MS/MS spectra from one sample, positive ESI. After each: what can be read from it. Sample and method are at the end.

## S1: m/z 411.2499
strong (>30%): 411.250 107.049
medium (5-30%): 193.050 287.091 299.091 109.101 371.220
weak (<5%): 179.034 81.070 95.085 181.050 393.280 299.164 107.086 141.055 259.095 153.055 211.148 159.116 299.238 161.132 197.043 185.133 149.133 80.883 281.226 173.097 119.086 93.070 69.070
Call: Likely formula C24H36O4 ([M+Na]+, ion C24H36NaO4+). Likely class: Steroids and steroid derivatives. This ion alone may not settle the call. Retention time: 295 s.
Peak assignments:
- m/z 69.070 C5H9+
- m/z 81.070 C6H9+
- m/z 93.070 C7H9+
- m/z 95.085 C7H11+
- m/z 107.049 C7H7O+
- m/z 107.086 C8H11+
- m/z 109.101 C8H13+
- m/z 119.086 C9H11+
- m/z 141.055 C7H9O3+
- m/z 149.133 C11H17+
- m/z 153.055 C8H9O3+
- m/z 161.132 C12H17+
- m/z 173.097 C12H13O+
- m/z 179.034 C9H7O4+
- m/z 181.050 C9H9O4+
- m/z 185.133 C14H17+
- m/z 193.050 C10H9O4+
- m/z 211.148 C16H19+
- m/z 259.095 C13H16NaO4+ loss of C11H20
- m/z 281.226 C21H29+ loss of C3H7NaO4
- m/z 299.164 C19H23O3+ loss of C5H13NaO
- m/z 299.238 C21H31O+ loss of C3H5NaO3
- m/z 371.220 C21H32NaO4+ loss of C3H4
- m/z 411.250 precursor

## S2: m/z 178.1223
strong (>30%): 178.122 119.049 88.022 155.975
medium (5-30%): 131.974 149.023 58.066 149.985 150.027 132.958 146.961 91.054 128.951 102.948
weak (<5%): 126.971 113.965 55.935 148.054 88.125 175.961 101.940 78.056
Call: The ion is C11H16NO+. Retention time: 292 s.

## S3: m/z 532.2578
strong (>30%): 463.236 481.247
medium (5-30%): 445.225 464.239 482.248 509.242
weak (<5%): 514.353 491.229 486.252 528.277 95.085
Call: Ranked ion formulas (unconfirmed): C25H42NO9S+, score 0.40. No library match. Retention time: 295 s.

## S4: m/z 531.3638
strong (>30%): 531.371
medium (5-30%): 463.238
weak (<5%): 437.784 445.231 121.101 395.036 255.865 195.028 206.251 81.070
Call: Fragments with one fitting formula: 121.101 C9H13+, 81.070 C6H9+. No confident formula. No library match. Retention time: 298 s.

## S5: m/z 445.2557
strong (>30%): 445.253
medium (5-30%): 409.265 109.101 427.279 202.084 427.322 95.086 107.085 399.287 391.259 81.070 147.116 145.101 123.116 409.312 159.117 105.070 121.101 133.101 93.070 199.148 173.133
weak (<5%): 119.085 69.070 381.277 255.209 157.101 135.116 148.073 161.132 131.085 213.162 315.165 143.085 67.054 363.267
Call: Fragments with one fitting formula: 173.133 C13H17+, 161.132 C12H17+, 159.117 C12H15+, 157.101 C12H13+, 145.101 C11H13+, 143.085 C11H11+, 135.116 C10H15+, 133.101 C10H13+, 131.085 C10H11+, 123.116 C9H15+, 121.101 C9H13+, 119.085 C9H11+, 109.101 C8H13+, 107.085 C8H11+, 105.070 C8H9+, 95.086 C7H11+, 93.070 C7H9+, 81.070 C6H9+, 69.070 C5H9+, 67.054 C5H7+. No confident formula. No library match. Retention time: 292 s.

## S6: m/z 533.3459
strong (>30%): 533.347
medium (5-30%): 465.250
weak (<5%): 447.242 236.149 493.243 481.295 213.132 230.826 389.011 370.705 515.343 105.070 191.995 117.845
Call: Ion formula probably C29H50NaO7+. A better scan would help confirm this. Retention time: 292 s.

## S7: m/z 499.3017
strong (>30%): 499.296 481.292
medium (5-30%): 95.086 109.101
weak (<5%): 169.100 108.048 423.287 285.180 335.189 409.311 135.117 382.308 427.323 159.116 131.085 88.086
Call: Neutral losses: H2O to 481.292. Fragments with one fitting formula: 169.100 C13H13+, 159.116 C12H15+, 135.117 C10H15+, 131.085 C10H11+, 109.101 C8H13+, 95.086 C7H11+. Ranked ion formulas (unconfirmed): C25H43N2O8+, score 0.47. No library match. Retention time: 298 s.

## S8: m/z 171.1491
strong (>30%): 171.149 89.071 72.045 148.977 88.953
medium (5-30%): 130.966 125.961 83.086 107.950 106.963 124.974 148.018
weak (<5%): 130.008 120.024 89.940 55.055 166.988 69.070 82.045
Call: The ion is C9H19N2O+. Retention time: 293 s.

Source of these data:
Organism or sample type: Rattus norvegicus
MS platform: maXis
Study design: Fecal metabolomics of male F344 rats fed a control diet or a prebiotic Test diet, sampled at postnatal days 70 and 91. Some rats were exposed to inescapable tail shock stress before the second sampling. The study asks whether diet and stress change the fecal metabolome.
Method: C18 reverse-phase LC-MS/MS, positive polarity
Material: feces
Data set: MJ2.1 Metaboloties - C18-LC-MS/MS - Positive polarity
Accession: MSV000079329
